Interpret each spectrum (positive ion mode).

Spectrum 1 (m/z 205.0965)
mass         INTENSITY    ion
87.0644      4
91.0564      5
111.9100     2
118.0615     4
128.9504     4
130.0635     3
132.0799     3
134.0566     3
143.0668     4
144.0816     4
146.0591     24           C9H8NO+ (loss of C2H5NO)
147.0628     7
151.0479     3
153.9520     3
159.0892     6
160.0970     5
162.8302     5
163.9610     2
170.0570     3
188.0699     100          C11H10NO2+ (loss of NH3)
189.0731     17
205.0967     20           precursor
-> [M+H]+ of C11H12N2O2, probably Tryptophan, NC(Cc1c[nH]c2ccccc12)C(=O)O. Class: Indoles and derivatives. A better scan would help confirm this. Observed at 1.4 min.
Candidates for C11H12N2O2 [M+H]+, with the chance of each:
  Tryptophan, NC(Cc1c[nH]c2ccccc12)C(=O)O, p=0.72
  not listed, p=0.28

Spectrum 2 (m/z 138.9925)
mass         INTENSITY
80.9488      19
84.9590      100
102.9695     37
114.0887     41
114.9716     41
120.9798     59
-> Reads as calcium adduct ion (CaCH7O5+). Observed at 1.5 min.

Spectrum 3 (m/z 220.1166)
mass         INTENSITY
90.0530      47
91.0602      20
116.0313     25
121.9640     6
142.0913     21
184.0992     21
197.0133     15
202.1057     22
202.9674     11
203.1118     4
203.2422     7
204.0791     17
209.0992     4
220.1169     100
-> Composition C9H18NO5+; not identified further. A better scan would help confirm this. Observed at 1.0 min.

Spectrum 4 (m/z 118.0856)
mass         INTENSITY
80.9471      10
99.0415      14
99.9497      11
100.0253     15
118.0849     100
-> Tentative composition C5H12NO2+. Observed at 0.9 min.

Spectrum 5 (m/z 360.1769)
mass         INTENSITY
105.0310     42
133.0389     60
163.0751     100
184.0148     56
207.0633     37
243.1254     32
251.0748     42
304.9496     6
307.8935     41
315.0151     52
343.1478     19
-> Tentative composition C20H26NO5+. A better scan would help confirm this. Observed at 0.9 min.

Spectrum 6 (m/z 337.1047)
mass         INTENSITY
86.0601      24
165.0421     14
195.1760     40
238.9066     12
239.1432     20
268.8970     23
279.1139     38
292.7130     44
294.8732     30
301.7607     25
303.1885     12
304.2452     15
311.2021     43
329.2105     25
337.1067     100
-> Composition C18H18NaO5+; not identified further. This ion alone may not settle the call. Some main peaks are unassigned, so the spectrum may be mixed. Observed at 1.4 min.

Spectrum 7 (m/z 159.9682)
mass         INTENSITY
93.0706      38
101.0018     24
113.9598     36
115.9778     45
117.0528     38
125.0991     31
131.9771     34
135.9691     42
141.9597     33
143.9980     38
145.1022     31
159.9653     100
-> Reads as inorganic or metal-containing ion. A better scan would help confirm this. Observed at 0.9 min.

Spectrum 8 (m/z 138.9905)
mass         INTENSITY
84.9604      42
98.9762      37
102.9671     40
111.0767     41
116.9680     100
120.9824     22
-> Reads as inorganic or metal-containing ion. Observed at 1.3 min.

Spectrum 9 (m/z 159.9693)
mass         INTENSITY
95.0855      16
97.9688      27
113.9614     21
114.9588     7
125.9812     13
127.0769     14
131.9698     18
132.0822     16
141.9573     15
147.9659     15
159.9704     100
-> Reads as inorganic or metal-containing ion. Observed at 1.5 min.

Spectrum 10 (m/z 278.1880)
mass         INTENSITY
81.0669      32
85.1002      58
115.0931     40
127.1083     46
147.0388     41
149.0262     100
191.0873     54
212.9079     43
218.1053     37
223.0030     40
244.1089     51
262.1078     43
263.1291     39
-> Tentative composition C20H24N+. A better scan would help confirm this. Some main peaks are unassigned, so the spectrum may be mixed. Observed at 1.1 min.

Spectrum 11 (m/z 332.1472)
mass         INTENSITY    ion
105.0325     27           C7H5O+
108.9251     3
149.0595     100          C9H9O2+
149.1434     5
150.0635     39
200.1564     20
201.0799     29
203.2053     11
219.1046     22
234.0917     3
246.9279     26
280.9468     26
285.1676     25
287.8730     21
289.9646     3
290.0255     27
-> Tentative composition C18H22NO5+. A better scan would help confirm this. Observed at 1.2 min.

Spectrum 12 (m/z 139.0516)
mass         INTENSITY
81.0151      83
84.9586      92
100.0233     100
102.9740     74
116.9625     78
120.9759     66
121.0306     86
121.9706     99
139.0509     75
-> Composition C6H7N2O2+; not identified further. A better scan would help confirm this. Some main peaks are unassigned, so the spectrum may be mixed. Observed at 0.8 min.

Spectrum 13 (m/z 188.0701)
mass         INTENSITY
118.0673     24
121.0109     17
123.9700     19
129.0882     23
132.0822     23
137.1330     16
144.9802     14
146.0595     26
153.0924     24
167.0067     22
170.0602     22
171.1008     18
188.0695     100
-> Composition C11H10NO2+; not identified further. Some main peaks are unassigned, so the spectrum may be mixed. Observed at 1.4 min.

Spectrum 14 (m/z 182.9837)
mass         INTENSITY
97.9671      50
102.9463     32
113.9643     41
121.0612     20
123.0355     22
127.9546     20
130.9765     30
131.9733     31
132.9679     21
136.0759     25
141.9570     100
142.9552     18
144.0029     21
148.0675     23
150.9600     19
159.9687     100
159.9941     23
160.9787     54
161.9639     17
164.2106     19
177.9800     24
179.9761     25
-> Reads as inorganic or metal-containing ion. A better scan would help confirm this. Observed at 0.8 min.

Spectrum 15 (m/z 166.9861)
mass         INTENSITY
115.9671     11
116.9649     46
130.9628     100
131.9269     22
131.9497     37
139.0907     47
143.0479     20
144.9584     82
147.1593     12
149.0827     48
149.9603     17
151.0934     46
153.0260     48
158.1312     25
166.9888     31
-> Reads as inorganic or metal-containing ion. A better scan would help confirm this. Observed at 1.5 min.

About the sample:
Organism or sample type: Homo sapiens
MS platform: maXis
Time: week 9
Method: C18 positive ESI, maXis Q-TOF
Treatment: personal products resumed
Clinical group: healthy
Material: skin swab, Armpit
Data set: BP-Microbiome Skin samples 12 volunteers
